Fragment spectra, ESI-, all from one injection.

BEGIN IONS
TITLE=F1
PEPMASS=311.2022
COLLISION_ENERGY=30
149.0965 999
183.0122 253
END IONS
C21H27O2-; most likely C21H28O2 as [M-H]-. No structure assigned. Class: Benzene and substituted derivatives. tR 9.6 min.
Candidates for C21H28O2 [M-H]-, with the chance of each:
- 2-[(3,5-diethyl-2-hydroxyphenyl)methyl]-4,6-diethylphenol, CCc1cc(CC)c(O)c(Cc2cc(CC)cc(CC)c2O)c1, p=0.10
- Cc1cc(Cc2cc(C)c(C(C)C)cc2O)c(O)cc1C(C)C, p=0.07
- 2-tert-butyl-6-[(3-tert-butyl-2-hydroxyphenyl)methyl]phenol, CC(C)(C)c1cccc(Cc2cccc(C(C)(C)C)c2O)c1O, p=0.06
- 4-tert-butyl-2-[(5-tert-butyl-2-hydroxyphenyl)methyl]phenol, CC(C)(C)c1ccc(O)c(Cc2cc(C(C)(C)C)ccc2O)c1, p=0.06
- not listed, p=0.71

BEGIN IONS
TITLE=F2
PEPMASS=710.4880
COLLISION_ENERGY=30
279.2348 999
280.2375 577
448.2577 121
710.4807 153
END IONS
Best ion formula, uncertain: C40H70O8P-. What was isolated is the M+1 isotope of that ion. tR 9.6 min.

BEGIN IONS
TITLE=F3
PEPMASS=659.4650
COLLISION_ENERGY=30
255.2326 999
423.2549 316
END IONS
[M-H]- of C36H69O8P; a weak lead is CCCCCCC=CCCCCCCCC(=O)OC(COC(=O)CCCCCCCCCCCCCCC)COP(=O)(O)OC or something close to it. Class: Glycerophospholipids. tR 9.6 min.
Candidates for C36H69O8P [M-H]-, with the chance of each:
- CCCCCCC=CCCCCCCCC(=O)OC(COC(=O)CCCCCCCCCCCCCCC)COP(=O)(O)OC, p=0.54
- not listed, p=0.46

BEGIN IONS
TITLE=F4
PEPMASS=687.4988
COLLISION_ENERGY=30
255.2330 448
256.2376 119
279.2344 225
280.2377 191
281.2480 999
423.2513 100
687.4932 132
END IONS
C38H72O8P-; most likely C38H73O8P as [M-H]-. No structure assigned. Class: Glycerophospholipids. tR 9.6 min.
Candidates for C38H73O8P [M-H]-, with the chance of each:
- CCCCCCC=CCCCCCCCCCC(=O)OC(COC(=O)CCCCCCCCCCCCCCC)COP(=O)(O)OC, p=0.30
- CCCCCCCCC=CCCCCCCCC(=O)OCC(COP(=O)(O)OC)OC(=O)CCCCCCCCCCCCCCC (in silico), p=0.05
- not listed, p=0.65

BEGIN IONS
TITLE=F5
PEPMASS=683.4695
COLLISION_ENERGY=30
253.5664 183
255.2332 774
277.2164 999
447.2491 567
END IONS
Probably PA 35:3, C38H69O8P, as [M-H]-. tR 9.7 min.

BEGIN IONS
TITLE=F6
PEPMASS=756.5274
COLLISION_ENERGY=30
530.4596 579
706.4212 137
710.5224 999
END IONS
Best ion formula, uncertain: C41H74NO11-. tR 9.7 min.

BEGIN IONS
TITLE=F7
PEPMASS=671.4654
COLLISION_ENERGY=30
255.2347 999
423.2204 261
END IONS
The ion is C37H68O8P-. A better scan would help confirm this. tR 9.7 min.

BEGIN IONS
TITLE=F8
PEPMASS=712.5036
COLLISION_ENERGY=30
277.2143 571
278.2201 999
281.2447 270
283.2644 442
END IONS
Best ion formula, uncertain: C40H72O8P-. What was isolated is the M+1 isotope of that ion. tR 9.7 min.

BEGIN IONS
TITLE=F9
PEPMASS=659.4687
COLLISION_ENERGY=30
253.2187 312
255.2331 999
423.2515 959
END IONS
[M-H]- of C36H69O8P; a weak lead is CCCCCCC=CCCCCCCCC(=O)OC(COC(=O)CCCCCCCCCCCCCCC)COP(=O)(O)OC or something close to it. Class: Glycerophospholipids. tR 9.7 min.
Candidates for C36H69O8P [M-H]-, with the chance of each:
- CCCCCCC=CCCCCCCCC(=O)OC(COC(=O)CCCCCCCCCCCCCCC)COP(=O)(O)OC, p=0.54
- not listed, p=0.46

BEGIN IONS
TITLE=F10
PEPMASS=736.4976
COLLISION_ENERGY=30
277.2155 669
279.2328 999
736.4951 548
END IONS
C41H71NO8P-; most likely C41H72NO8P as [M-H]-. No structure assigned. Class: Glycerophospholipids. tR 9.7 min.

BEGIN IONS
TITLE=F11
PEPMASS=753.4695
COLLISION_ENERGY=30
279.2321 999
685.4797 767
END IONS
Best ion formula, uncertain: C39H71NaO10P-. This ion alone may not settle the call. tR 9.7 min.

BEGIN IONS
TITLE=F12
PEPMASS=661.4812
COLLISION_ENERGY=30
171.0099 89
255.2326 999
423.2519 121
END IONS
C36H70O8P-; most likely C36H71O8P as [M-H]-. No structure assigned. Class: Glycerophospholipids. A better scan would help confirm this. tR 9.7 min.

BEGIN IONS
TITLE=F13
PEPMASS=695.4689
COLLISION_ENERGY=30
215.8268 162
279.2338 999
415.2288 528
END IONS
The ion is C39H68O8P-. A better scan would help confirm this. tR 9.7 min.

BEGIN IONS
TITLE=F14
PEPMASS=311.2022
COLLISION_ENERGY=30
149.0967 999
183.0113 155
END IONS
C21H27O2-; most likely C21H28O2 as [M-H]-. No structure assigned. Class: Benzene and substituted derivatives. tR 9.7 min.
Candidates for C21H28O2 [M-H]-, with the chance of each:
- 2-[(3,5-diethyl-2-hydroxyphenyl)methyl]-4,6-diethylphenol, CCc1cc(CC)c(O)c(Cc2cc(CC)cc(CC)c2O)c1, p=0.10
- Cc1cc(Cc2cc(C)c(C(C)C)cc2O)c(O)cc1C(C)C, p=0.07
- 2-tert-butyl-6-[(3-tert-butyl-2-hydroxyphenyl)methyl]phenol, CC(C)(C)c1cccc(Cc2cccc(C(C)(C)C)c2O)c1O, p=0.06
- 4-tert-butyl-2-[(5-tert-butyl-2-hydroxyphenyl)methyl]phenol, CC(C)(C)c1ccc(O)c(Cc2cc(C(C)(C)C)ccc2O)c1, p=0.06
- not listed, p=0.71

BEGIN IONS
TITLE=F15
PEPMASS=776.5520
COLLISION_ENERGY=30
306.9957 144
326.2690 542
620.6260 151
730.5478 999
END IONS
Best ion formula, uncertain: C41H78NO12-. tR 9.7 min.

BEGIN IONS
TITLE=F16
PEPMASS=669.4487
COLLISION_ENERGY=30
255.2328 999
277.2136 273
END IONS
C37H66O8P-; most likely C37H67O8P as [M-H]-. No structure assigned. Class: Glycerophospholipids. A better scan would help confirm this. tR 9.8 min.

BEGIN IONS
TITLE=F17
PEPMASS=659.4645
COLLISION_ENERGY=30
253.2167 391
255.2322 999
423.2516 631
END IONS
[M-H]- of C36H69O8P; a weak lead is CCCCCCC=CCCCCCCCC(=O)OC(COC(=O)CCCCCCCCCCCCCCC)COP(=O)(O)OC or something close to it. Class: Glycerophospholipids. tR 9.8 min.
Candidates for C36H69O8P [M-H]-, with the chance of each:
- CCCCCCC=CCCCCCCCC(=O)OC(COC(=O)CCCCCCCCCCCCCCC)COP(=O)(O)OC, p=0.54
- not listed, p=0.46

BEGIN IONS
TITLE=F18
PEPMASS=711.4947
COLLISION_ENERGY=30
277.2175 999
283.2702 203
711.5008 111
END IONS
C40H72O8P-; most likely C40H73O8P as [M-H]-. No structure assigned. Class: Glycerophospholipids. tR 9.8 min.
Candidates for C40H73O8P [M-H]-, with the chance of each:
- CCC=CCC=CCC=CCCCCCCCC(=O)OC(COC(=O)CCCCCCCCCCCCCCCCC)COP(=O)(O)OC, p=0.50
- not listed, p=0.50

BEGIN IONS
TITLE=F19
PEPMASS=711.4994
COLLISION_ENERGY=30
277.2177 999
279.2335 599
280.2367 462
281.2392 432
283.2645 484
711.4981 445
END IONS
C40H72O8P-; most likely C40H73O8P as [M-H]-. No structure assigned. Class: Glycerophospholipids. tR 9.8 min.
Candidates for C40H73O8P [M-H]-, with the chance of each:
- CCC=CCC=CCC=CCCCCCCCC(=O)OC(COC(=O)CCCCCCCCCCCCCCCCC)COP(=O)(O)OC, p=0.50
- not listed, p=0.50

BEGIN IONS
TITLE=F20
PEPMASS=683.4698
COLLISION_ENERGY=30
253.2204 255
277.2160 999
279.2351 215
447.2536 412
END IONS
The ion is C38H68O8P-. A better scan would help confirm this. tR 9.8 min.

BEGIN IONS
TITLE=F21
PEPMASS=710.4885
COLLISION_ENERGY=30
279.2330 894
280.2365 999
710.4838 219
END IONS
Best ion formula, uncertain: C40H70O8P-. What was isolated is the M+1 isotope of that ion. tR 9.9 min.

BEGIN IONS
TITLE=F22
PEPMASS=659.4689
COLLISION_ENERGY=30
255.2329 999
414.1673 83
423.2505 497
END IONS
Best ion formula, uncertain: C36H68O8P-. A better scan would help confirm this. tR 9.9 min.

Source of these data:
Species: Ipomoea batatas
MS platform: Shimadzu LCMS-9030
Preparation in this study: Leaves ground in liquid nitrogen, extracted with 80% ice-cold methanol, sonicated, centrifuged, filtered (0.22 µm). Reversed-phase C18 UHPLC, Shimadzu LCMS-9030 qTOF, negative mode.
Extract: 80% methanol
Strain: Atacama
Material: leaves
Method: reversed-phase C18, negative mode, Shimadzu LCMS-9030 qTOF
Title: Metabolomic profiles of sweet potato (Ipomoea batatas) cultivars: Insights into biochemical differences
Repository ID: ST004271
